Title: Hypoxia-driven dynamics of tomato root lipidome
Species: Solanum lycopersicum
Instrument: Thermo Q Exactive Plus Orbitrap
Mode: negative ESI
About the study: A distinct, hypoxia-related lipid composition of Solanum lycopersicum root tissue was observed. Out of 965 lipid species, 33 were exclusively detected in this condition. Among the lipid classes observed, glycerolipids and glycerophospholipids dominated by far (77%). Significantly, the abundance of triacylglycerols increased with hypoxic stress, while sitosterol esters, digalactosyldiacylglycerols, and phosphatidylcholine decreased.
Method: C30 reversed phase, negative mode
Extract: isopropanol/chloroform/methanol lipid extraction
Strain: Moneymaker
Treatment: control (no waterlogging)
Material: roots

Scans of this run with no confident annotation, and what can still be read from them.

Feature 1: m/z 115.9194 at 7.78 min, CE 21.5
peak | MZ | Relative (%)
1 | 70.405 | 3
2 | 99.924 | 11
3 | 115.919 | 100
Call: Reads as inorganic or metal-containing ion. This scan alone may not settle the call.

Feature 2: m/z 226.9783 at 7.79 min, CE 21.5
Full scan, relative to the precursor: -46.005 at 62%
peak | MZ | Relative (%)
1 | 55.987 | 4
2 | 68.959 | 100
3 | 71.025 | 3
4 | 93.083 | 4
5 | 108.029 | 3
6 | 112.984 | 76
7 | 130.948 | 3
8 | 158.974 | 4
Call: Reads as inorganic or metal-containing ion.

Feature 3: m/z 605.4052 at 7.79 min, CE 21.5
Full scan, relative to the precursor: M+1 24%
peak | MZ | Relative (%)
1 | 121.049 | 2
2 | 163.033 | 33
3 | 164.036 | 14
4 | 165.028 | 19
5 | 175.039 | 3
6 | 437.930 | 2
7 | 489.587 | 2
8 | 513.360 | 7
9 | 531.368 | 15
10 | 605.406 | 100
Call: The ion is C35H57O8-. This scan alone may not settle the call.

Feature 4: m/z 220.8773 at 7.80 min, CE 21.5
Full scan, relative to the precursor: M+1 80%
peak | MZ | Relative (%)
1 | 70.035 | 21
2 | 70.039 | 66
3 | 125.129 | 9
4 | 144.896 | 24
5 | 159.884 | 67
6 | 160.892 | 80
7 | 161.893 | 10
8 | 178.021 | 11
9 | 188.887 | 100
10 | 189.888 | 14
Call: Reads as inorganic or metal-containing ion.

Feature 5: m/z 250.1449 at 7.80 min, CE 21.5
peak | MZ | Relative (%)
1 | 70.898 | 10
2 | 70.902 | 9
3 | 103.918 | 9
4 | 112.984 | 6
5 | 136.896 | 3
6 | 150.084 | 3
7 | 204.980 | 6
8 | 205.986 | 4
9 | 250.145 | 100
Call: Reads as inorganic or metal-containing ion. This scan alone may not settle the call. The spectrum may be mixed.

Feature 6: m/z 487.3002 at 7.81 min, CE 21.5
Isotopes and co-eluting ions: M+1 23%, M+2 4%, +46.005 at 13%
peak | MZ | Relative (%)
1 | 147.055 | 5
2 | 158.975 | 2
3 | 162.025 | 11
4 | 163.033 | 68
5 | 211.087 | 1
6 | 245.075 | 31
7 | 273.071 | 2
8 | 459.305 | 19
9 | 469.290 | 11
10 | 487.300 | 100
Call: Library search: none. No formula scored well. Mass differences fit H2O to 469.290, CO to 459.305.

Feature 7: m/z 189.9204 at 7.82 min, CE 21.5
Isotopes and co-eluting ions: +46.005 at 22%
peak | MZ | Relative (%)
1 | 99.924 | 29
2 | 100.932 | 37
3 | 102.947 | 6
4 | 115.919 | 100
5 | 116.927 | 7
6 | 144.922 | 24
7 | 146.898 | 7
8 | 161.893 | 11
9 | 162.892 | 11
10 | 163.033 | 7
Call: Reads as inorganic or metal-containing ion.

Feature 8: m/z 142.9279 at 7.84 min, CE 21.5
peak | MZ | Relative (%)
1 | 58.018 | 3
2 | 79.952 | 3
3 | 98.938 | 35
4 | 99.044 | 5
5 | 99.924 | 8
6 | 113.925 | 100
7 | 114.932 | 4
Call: Reads as inorganic or metal-containing ion.
